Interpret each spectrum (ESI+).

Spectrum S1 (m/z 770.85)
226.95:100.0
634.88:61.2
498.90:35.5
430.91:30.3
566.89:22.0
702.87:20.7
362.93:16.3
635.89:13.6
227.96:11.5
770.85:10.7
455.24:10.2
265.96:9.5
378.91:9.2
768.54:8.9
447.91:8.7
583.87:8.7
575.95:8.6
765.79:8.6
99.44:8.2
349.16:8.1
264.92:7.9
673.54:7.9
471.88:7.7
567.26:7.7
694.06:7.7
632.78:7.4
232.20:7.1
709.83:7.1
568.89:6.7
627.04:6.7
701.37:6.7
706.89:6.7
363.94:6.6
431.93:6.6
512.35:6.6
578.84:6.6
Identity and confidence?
Probably not a sample metabolite as such: salt cluster ion, C11H7O18F6Na10+. This scan alone may not settle the call. Confidence 0.88. It comes off at 10.6 min.

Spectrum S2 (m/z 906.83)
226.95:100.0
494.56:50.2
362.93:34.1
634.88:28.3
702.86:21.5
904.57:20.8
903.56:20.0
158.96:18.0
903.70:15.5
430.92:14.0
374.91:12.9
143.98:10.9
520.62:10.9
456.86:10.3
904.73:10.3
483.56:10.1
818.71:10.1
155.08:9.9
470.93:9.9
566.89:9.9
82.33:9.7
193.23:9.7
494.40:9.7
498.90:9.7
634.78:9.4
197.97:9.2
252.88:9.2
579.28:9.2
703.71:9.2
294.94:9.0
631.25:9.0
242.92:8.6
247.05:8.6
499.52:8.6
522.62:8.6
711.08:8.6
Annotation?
Probably not a sample metabolite as such: salt cluster ion, C13H13O26Na14+. This scan alone may not settle the call. Confidence 0.84. It comes off at 10.6 min.

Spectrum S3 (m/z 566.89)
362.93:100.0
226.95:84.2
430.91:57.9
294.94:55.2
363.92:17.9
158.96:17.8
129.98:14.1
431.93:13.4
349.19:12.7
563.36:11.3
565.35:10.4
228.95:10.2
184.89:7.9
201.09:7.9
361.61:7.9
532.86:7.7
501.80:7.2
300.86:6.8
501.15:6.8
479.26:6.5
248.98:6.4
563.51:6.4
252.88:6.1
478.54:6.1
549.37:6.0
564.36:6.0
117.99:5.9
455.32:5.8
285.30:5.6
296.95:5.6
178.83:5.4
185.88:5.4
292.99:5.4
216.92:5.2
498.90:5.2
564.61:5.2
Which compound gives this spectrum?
Reads as inorganic or metal-containing ion. This scan alone may not settle the call. Confidence 0.51. It comes off at 11.1 min.

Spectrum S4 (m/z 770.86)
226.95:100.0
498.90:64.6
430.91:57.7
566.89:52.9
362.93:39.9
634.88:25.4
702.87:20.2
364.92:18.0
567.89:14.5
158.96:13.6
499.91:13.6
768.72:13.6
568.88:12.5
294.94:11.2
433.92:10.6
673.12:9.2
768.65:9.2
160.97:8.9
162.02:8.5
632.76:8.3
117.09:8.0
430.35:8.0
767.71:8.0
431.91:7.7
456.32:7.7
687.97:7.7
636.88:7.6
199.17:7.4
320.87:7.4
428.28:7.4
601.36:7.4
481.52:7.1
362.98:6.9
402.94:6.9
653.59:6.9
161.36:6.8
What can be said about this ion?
Probably not a sample metabolite as such: salt cluster ion, C11H7O18F6Na10+. This scan alone may not settle the call. Confidence 0.88. It comes off at 11.2 min.

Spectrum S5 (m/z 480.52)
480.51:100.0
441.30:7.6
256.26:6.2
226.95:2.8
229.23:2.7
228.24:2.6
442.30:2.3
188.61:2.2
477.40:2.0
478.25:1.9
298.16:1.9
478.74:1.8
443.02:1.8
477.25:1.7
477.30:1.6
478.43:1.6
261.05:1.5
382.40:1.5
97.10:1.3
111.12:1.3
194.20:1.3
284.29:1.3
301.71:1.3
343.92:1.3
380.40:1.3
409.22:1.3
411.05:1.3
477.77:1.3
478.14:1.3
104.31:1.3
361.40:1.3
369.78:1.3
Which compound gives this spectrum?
Best ion formula, uncertain: C32H66NO+. This scan alone may not settle the call. It comes off at 11.3 min.

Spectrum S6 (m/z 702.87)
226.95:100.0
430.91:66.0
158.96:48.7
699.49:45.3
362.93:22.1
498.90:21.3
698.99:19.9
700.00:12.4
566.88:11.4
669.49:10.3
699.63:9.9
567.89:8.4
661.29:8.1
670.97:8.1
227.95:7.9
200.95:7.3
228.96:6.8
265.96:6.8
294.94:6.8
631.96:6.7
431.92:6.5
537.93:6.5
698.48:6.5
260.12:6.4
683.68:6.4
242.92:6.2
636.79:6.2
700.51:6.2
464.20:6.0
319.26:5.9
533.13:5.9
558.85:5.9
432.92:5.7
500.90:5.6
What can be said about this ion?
Probably not a sample metabolite as such: salt cluster ion, C10H6O16F6Na9+. This scan alone may not settle the call. Confidence 0.89. It comes off at 11.4 min.

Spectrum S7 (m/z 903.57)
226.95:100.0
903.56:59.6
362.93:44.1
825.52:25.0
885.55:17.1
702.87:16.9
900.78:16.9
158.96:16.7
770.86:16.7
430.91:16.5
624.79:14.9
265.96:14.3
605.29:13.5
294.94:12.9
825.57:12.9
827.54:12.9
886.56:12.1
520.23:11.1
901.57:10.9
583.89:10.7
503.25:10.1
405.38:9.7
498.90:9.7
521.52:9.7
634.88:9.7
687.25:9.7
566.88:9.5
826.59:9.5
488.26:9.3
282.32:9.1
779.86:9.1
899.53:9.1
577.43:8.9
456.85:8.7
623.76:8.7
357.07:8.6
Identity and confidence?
Best ion formula, uncertain: C55H75N4O7+. This scan alone may not settle the call. It comes off at 11.5 min.

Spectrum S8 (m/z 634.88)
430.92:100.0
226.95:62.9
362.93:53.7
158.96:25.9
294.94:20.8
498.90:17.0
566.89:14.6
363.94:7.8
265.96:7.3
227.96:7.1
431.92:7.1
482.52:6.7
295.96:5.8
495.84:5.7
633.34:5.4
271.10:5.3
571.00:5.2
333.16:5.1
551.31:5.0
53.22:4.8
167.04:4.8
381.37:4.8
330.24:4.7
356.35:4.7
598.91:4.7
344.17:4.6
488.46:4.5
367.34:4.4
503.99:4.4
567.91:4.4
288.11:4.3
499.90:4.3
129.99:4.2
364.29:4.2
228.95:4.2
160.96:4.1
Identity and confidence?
Reads as inorganic or metal-containing ion. This scan alone may not settle the call. Confidence 0.76. It comes off at 11.7 min.

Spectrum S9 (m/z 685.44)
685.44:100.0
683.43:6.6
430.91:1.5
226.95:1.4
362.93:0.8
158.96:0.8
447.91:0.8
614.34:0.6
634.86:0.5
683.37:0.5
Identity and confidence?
Best ion formula, uncertain: C42H63NaO4P+. Another ion of the same compound would help confirm this. It comes off at 11.8 min.

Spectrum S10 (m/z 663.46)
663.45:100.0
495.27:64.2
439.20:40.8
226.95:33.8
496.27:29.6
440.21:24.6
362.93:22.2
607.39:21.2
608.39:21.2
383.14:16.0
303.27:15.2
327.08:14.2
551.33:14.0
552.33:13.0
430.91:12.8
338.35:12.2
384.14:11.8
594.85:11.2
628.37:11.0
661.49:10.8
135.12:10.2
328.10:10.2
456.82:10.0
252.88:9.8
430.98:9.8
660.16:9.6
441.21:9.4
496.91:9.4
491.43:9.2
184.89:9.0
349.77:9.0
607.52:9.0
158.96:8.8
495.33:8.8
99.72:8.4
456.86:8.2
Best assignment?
The ion is C42H64O4P+. This scan alone may not settle the call. It comes off at 11.8 min.

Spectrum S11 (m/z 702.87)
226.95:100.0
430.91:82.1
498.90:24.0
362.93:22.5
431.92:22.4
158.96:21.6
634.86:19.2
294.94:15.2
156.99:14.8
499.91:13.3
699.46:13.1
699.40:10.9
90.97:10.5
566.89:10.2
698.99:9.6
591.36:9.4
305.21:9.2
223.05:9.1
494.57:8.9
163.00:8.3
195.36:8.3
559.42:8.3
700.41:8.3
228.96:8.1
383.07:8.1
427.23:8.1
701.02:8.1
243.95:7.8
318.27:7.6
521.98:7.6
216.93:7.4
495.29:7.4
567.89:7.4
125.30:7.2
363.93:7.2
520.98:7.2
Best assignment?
Probably not a sample metabolite as such: salt cluster ion, C10H6O16F6Na9+. This scan alone may not settle the call. Confidence 0.86. It comes off at 12.0 min.

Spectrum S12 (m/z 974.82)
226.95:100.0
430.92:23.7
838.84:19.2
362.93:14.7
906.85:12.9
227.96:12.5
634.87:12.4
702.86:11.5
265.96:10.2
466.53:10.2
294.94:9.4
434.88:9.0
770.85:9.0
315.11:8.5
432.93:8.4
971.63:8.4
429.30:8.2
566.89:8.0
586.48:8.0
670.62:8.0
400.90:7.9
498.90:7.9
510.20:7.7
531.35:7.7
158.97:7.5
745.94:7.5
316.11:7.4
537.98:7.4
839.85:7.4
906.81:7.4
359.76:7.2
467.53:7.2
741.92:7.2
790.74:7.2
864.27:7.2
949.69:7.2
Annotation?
Best ion formula, uncertain: C63H108NO6+. This scan alone may not settle the call. It comes off at 12.1 min.

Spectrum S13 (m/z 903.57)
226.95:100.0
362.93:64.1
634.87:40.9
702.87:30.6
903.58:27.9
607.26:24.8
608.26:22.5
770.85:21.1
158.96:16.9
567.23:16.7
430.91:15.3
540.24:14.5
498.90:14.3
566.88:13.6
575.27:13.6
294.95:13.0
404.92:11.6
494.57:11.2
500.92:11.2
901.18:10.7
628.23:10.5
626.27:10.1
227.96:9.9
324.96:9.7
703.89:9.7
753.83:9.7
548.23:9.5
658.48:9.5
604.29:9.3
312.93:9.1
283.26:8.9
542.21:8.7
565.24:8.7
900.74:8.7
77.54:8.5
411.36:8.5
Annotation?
Best ion formula, uncertain: C55H75N4O7+. This scan alone may not settle the call. It comes off at 12.1 min.

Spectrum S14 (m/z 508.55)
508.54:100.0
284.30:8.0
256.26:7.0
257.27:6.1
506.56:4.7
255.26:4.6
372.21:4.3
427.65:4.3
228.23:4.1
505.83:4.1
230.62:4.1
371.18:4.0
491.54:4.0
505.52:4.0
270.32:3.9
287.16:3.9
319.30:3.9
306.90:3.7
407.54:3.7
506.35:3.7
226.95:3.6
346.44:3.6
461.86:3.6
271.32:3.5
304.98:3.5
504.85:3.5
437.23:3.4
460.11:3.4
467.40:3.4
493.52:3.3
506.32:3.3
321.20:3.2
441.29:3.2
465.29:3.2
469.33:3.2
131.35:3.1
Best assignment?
Best ion formula, uncertain: C34H70NO+. This scan alone may not settle the call. It comes off at 12.2 min.

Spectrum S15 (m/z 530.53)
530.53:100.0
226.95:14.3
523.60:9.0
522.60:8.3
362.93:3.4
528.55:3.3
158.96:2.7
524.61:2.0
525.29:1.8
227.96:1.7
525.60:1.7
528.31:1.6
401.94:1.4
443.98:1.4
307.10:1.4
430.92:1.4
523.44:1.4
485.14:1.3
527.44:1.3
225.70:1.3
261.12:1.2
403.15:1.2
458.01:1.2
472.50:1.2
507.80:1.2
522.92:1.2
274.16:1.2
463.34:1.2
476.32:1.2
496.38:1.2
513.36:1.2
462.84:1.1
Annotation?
Best ion formula, uncertain: C34H69NNaO+. Another ion of the same compound would help confirm this. It comes off at 12.3 min.

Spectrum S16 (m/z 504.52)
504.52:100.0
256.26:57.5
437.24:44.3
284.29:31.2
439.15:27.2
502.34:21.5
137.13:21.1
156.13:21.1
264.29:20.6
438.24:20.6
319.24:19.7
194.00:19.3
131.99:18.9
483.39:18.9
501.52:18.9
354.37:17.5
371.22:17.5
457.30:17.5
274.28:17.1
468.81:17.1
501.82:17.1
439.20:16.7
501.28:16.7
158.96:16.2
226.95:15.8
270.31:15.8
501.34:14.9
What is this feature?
Best ion formula, uncertain: C32H67NNaO+. Another ion of the same compound would help confirm this. It comes off at 12.3 min.

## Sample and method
Organism or sample type: Cyanobacteria
Instrument: maXis
Preparation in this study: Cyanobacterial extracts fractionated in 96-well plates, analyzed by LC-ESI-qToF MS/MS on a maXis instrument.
This injection: method: LC-ESI-qToF MS/MS, maXis
Data set: Cyanobacteria
Repository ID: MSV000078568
